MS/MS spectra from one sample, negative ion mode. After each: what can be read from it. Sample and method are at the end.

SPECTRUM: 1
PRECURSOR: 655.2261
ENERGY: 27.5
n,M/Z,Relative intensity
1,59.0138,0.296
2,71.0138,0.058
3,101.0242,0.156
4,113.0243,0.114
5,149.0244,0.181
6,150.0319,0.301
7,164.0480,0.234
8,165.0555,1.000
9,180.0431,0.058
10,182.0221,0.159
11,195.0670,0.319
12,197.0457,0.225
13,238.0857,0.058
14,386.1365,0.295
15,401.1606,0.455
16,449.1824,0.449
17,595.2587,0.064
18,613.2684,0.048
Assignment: Best ion formula, uncertain: C30H39O16-.
Peaks:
  m/z 59.0138 C2H3O2-
  m/z 71.0138 C3H3O2-
  m/z 101.0242 C4H5O3-
  m/z 113.0243 C5H5O3-
  m/z 149.0244 C8H5O3-
  m/z 150.0319 C8H6O3-•
  m/z 164.0480 C9H8O3-•
  m/z 165.0555 C9H9O3-
  m/z 182.0221 C8H6O5-•
  m/z 195.0670 C10H11O4-
  m/z 197.0457 C9H9O5-
  m/z 386.1365 C21H22O7-•
  m/z 401.1606 C22H25O7-
  m/z 449.1824 C23H29O9-

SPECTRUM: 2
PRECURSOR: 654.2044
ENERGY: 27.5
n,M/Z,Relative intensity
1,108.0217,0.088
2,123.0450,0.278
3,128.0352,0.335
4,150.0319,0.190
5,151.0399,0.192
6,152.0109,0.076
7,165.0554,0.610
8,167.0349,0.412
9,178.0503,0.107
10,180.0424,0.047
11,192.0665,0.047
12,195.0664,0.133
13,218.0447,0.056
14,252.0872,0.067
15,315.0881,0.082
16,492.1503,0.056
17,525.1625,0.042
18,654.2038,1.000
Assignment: Best ion formula, uncertain: C29H36NO16-.
Peaks:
  m/z 108.0217 C6H4O2-•
  m/z 123.0450 C7H7O2-
  m/z 128.0352 C5H6NO3-
  m/z 150.0319 C8H6O3-•
  m/z 151.0399 C8H7O3-
  m/z 152.0109 C7H4O4-•
  m/z 165.0554 C9H9O3-
  m/z 167.0349 C8H7O4-
  m/z 192.0665 C10H10NO3-
  m/z 195.0664 C10H11O4-
  m/z 315.0881 C17H15O6-
  m/z 525.1625 C24H29O13- (C5H7NO3 lost)
  m/z 654.2038 C29H36NO16- precursor

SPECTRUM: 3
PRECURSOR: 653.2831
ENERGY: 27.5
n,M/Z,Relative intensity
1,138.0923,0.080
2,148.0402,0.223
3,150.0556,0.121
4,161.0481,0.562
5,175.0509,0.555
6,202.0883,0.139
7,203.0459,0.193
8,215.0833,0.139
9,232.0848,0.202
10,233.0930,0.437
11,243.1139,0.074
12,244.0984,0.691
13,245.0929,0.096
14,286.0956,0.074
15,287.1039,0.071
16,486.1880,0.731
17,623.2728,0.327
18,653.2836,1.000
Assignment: Losses from the precursor: CH2O to 623.2728. Low-mass fragments fit 148.0402 C8H6NO2-, 138.0923 C8H12NO-.

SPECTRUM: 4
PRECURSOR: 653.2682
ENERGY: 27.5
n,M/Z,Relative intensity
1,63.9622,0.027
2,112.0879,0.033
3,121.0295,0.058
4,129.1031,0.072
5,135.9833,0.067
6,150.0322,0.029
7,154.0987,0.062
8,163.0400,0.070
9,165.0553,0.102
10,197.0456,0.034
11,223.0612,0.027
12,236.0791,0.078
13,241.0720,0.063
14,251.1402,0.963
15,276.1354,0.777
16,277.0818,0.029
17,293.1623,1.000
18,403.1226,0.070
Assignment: Low-mass fragments fit 154.0987 C7H12N3O-, 129.1031 C6H13N2O-.

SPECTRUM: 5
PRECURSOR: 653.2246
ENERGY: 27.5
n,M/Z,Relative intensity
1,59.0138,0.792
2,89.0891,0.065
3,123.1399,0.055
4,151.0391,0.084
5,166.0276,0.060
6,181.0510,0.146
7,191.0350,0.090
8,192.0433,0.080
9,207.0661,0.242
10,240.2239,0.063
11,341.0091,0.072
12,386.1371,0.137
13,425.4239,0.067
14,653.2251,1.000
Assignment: Tentative formulas, best first: C34H37O13-, score 0.85. Top candidate: [M-H]- of C34H38O13. Under C34H37O13-: peaks explained: 207.0661 C11H11O4-, 191.0350 C10H7O4-, 181.0510 C9H9O4-, 59.0138 C2H3O2-.

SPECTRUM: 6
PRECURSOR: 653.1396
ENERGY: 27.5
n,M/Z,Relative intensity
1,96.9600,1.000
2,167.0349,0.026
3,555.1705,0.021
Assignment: Reads as inorganic or metal-containing ion.

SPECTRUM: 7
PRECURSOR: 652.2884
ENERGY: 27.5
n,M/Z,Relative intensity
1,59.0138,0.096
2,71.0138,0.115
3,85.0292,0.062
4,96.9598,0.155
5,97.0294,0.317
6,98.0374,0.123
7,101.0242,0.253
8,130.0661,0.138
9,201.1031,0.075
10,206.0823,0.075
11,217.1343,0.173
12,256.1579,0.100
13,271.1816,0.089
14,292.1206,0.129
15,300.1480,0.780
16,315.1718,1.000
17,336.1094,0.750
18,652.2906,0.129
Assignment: Low-mass fragments fit 130.0661 C9H8N-, 101.0242 C4H5O3-, 97.0294 C5H5O2-, 85.0292 C4H5O2-, 71.0138 C3H3O2-, 59.0138 C2H3O2-. Tentative formulas, best first: C34H42N3O10-, score 0.20.

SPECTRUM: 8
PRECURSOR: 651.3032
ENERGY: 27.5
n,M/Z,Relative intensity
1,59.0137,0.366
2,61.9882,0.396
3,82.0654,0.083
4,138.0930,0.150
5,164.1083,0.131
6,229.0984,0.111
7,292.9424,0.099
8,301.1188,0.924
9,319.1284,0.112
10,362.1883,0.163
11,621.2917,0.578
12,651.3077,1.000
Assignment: Low-mass fragments fit 164.1083 C10H14NO-, 138.0930 C8H12NO-, 59.0137 C2H3O2-.

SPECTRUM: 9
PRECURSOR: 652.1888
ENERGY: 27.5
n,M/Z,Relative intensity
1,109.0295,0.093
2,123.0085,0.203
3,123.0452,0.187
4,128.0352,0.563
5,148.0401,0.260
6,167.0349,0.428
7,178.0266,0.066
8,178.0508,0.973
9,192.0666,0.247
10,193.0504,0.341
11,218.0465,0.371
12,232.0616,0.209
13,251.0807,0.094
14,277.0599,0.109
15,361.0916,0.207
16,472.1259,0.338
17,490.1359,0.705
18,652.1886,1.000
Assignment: Losses from the precursor: C6H10O5 to 490.1359, C6H12O6 to 472.1259. Low-mass fragments fit 128.0352 C5H6NO3-, 123.0452 C7H7O2-, 109.0295 C6H5O2-.

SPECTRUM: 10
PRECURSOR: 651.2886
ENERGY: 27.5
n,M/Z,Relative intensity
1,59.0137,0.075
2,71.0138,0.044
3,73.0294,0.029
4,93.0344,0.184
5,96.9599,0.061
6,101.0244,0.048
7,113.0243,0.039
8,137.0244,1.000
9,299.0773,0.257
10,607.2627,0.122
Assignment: Tentative formulas, best first: C29H47O16-, score 0.68; C30H43N4O12-, score 0.15. Under C29H47O16-: peaks explained: 607.2627 C27H43O15-, 299.0773 C13H15O8-, 137.0244 C7H5O3-, 101.0244 C4H5O3-, 93.0344 C6H5O-, 71.0138 C3H3O2-, 59.0137 C2H3O2-.

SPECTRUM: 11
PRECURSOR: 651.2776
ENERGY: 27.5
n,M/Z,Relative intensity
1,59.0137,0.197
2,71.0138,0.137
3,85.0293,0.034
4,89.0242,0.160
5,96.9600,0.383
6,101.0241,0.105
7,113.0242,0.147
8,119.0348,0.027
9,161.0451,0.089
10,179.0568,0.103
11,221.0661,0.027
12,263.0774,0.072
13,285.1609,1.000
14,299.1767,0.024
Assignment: Best ion formula, uncertain: C31H43N2O13-.
Peaks:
  m/z 59.0137 C2H3O2-
  m/z 71.0138 C3H3O2-
  m/z 89.0242 C3H5O3-
  m/z 101.0241 C4H5O3-
  m/z 113.0242 C5H5O3-
  m/z 161.0451 C6H9O5-
  m/z 179.0568 C6H11O6-
  m/z 263.0774 C10H15O8-
  m/z 285.1609 C17H21N2O2-

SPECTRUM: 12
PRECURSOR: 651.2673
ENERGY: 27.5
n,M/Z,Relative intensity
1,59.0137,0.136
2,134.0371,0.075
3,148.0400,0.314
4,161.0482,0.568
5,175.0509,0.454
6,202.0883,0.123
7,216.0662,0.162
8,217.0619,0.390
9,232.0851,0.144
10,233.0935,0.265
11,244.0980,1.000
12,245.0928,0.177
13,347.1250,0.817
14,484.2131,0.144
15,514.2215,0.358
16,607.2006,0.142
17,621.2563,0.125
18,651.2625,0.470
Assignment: Losses from the precursor: CH2O to 621.2563. Low-mass fragments fit 59.0137 C2H3O2-.

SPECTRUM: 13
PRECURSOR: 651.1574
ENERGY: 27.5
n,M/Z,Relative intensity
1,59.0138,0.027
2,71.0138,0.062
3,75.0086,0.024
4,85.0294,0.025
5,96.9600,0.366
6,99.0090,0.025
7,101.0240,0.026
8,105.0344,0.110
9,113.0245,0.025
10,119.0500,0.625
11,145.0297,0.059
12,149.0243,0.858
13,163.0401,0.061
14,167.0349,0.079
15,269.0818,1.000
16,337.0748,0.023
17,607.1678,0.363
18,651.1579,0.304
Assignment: Best ion formula, uncertain: C29H31O17-.
Peaks:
  m/z 71.0138 C3H3O2-
  m/z 105.0344 C7H5O-
  m/z 119.0500 C8H7O-
  m/z 145.0297 C9H5O2-
  m/z 149.0243 C8H5O3-
  m/z 163.0401 C9H7O3-
  m/z 167.0349 C8H7O4-
  m/z 269.0818 C16H13O4-
  m/z 607.1678 C28H31O15- (CO2 lost)
  m/z 651.1579 C29H31O17- precursor

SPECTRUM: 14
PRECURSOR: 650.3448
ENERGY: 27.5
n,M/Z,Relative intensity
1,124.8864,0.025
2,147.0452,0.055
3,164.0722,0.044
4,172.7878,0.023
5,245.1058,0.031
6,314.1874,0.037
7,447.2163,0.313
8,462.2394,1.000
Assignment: Tentative formulas, best first: C36H48N3O8-, score 0.34.

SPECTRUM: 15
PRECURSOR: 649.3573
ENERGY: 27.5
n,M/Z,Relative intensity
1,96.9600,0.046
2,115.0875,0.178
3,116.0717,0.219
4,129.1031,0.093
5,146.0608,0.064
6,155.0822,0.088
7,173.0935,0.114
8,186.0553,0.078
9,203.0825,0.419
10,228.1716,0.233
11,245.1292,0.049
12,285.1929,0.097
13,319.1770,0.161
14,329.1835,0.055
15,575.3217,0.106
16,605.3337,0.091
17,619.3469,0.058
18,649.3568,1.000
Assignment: Losses from the precursor: CH2O to 619.3469. Low-mass fragments fit 173.0935 C7H13N2O3-, 116.0717 C5H10NO2-, 115.0875 C5H11N2O-. Tentative formulas, best first: C31H49N6O9-, score 0.13.

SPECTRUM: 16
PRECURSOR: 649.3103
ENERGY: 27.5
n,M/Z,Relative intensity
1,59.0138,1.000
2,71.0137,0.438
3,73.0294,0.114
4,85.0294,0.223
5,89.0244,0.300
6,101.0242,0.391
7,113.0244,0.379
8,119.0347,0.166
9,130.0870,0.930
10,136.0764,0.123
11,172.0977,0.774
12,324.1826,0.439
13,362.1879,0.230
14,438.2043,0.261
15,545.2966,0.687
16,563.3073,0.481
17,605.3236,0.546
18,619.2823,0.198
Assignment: Low-mass fragments fit 113.0244 C5H5O3-, 101.0242 C4H5O3-, 89.0244 C3H5O3-, 85.0294 C4H5O2-, 73.0294 C3H5O2-, 71.0137 C3H3O2-, 59.0138 C2H3O2-. Commonly read as 113.0244 (hexuronic acid or hexose fragment), 89.0244 (lactate), though other structures fit. Tentative formulas, best first: C29H50N2O12P-, score 0.14.

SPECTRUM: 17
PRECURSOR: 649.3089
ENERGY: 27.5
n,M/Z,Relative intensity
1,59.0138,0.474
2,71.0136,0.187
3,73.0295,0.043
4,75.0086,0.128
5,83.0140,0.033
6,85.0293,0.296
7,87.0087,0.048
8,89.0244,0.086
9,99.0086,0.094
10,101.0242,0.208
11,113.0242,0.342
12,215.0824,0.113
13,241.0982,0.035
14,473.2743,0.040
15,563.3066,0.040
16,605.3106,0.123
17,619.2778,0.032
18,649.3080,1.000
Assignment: Best ion formula, uncertain: C30H49O15-.
Peaks:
  m/z 59.0138 C2H3O2-
  m/z 71.0136 C3H3O2-
  m/z 73.0295 C3H5O2-
  m/z 75.0086 C2H3O3-
  m/z 83.0140 C4H3O2-
  m/z 85.0293 C4H5O2-
  m/z 87.0087 C3H3O3-
  m/z 89.0244 C3H5O3-
  m/z 99.0086 C4H3O3-
  m/z 101.0242 C4H5O3-
  m/z 113.0242 C5H5O3-
  m/z 563.3066 C27H47O12- (C3H2O3 lost)
  m/z 649.3080 C30H49O15- precursor

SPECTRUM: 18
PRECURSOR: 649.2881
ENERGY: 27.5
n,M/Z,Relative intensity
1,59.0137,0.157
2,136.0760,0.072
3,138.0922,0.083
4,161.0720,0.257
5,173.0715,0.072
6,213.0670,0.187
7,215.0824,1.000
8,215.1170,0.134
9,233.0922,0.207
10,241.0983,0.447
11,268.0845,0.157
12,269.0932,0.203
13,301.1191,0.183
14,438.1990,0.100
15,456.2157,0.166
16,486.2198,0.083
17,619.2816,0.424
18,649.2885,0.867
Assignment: Low-mass fragments fit 138.0922 C8H12NO-, 59.0137 C2H3O2-.

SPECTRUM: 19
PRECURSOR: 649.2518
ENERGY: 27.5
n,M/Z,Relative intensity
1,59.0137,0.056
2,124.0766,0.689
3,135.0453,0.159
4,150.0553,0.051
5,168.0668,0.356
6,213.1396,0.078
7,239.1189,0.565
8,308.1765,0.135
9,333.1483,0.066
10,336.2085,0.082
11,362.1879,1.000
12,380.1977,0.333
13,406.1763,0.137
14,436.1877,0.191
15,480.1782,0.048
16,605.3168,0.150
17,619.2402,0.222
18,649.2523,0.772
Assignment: Low-mass fragments fit 168.0668 C8H10NO3-, 124.0766 C7H10NO-, 59.0137 C2H3O2-.

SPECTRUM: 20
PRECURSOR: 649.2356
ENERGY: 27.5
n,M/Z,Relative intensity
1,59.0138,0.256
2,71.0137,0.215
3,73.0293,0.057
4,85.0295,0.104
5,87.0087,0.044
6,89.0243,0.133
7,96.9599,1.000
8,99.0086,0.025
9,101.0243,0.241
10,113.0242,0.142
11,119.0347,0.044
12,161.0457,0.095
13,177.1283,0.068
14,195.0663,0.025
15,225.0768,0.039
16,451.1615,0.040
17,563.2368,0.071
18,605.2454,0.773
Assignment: Ion C28H41O17-, likely [M-H]- of C28H42O17; structure open.
Peaks:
  m/z 59.0138 C2H3O2-
  m/z 71.0137 C3H3O2-
  m/z 73.0293 C3H5O2-
  m/z 85.0295 C4H5O2-
  m/z 87.0087 C3H3O3-
  m/z 89.0243 C3H5O3-
  m/z 101.0243 C4H5O3-
  m/z 113.0242 C5H5O3-
  m/z 119.0347 C4H7O4-
  m/z 161.0457 C6H9O5-
  m/z 177.1283 C12H17O-
  m/z 451.1615 C22H27O10- (C6H14O7 lost)
  m/z 563.2368 C25H39O14- (C3H2O3 lost)
  m/z 605.2454 C27H41O15- (CO2 lost)

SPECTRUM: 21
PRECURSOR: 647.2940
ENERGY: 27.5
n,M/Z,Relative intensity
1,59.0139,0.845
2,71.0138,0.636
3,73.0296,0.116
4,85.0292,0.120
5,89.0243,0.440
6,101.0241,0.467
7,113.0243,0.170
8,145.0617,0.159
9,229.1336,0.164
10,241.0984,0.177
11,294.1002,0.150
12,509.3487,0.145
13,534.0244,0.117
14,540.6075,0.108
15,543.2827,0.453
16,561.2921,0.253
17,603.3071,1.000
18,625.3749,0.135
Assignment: Ion C30H47O15-, likely [M-H]- of C30H48O15; structure open.
Peaks:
  m/z 59.0139 C2H3O2-
  m/z 71.0138 C3H3O2-
  m/z 73.0296 C3H5O2-
  m/z 85.0292 C4H5O2-
  m/z 89.0243 C3H5O3-
  m/z 101.0241 C4H5O3-
  m/z 113.0243 C5H5O3-
  m/z 543.2827 C27H43O11- (C3H4O4 lost)
  m/z 561.2921 C27H45O12- (C3H2O3 lost)

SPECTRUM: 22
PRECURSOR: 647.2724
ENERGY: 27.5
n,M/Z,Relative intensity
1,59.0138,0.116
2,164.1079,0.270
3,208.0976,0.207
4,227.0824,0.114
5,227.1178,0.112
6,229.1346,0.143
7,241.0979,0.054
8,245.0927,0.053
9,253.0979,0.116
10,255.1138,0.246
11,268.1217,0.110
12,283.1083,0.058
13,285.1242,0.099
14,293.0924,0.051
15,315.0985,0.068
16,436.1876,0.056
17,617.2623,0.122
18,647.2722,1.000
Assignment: Losses from the precursor: CH2O to 617.2623. Low-mass fragments fit 59.0138 C2H3O2-.

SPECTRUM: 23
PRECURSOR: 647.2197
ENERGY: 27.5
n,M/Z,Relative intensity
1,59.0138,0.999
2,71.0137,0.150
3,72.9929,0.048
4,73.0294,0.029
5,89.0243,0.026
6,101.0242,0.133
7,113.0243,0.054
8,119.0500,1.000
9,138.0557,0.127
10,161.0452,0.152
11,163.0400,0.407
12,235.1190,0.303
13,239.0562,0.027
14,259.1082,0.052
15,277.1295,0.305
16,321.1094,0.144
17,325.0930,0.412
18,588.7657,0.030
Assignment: Best ion formula, uncertain: C28H39O17-.
Peaks:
  m/z 59.0138 C2H3O2-
  m/z 71.0137 C3H3O2-
  m/z 72.9929 C2HO3-
  m/z 101.0242 C4H5O3-
  m/z 113.0243 C5H5O3-
  m/z 119.0500 C8H7O-
  m/z 161.0452 C6H9O5-
  m/z 163.0400 C9H7O3-
  m/z 235.1190 C10H19O6-
  m/z 277.1295 C12H21O7-
  m/z 325.0930 C15H17O8-

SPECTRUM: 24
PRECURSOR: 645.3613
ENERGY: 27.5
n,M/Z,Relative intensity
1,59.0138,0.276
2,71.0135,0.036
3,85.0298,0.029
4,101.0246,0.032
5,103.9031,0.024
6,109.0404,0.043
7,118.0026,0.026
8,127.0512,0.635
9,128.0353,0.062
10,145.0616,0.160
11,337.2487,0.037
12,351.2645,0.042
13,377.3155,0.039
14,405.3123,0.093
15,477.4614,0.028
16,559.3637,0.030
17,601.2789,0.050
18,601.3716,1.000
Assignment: Losses from the precursor: CO2 to 601.3716. Low-mass fragments fit 145.0616 C5H9N2O3-, 128.0353 C5H6NO3-, 127.0512 C5H7N2O2-, 59.0138 C2H3O2-. Tentative formulas, best first: C31H53N2O12-, score 0.13.

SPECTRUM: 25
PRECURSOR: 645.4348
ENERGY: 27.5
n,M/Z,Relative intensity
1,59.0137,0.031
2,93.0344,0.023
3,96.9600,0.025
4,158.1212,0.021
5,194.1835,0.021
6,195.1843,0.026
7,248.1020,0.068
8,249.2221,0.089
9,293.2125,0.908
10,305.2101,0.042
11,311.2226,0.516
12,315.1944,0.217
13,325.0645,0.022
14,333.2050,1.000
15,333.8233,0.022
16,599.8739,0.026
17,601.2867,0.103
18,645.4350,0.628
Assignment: No annotation.

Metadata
Study organism: Selaginella moellendorffii
Instrument: Q Exactive
Study: Reference metabolome of Selaginella moellendorffii, several tissues, redundant spectra removed
